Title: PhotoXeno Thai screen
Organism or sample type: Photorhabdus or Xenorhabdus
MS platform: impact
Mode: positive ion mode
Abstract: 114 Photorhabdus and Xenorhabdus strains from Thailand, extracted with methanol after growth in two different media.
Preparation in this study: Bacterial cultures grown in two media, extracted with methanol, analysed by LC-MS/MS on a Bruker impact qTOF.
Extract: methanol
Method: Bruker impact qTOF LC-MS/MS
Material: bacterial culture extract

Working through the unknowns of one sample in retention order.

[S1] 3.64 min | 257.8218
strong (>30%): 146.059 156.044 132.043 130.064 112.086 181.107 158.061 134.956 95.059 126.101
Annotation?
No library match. No confident formula.

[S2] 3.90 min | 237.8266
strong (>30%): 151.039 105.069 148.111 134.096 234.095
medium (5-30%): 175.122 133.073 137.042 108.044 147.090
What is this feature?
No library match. No confident formula.

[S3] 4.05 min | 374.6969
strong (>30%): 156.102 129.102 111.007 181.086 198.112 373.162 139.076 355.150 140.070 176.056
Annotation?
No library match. No confident formula.
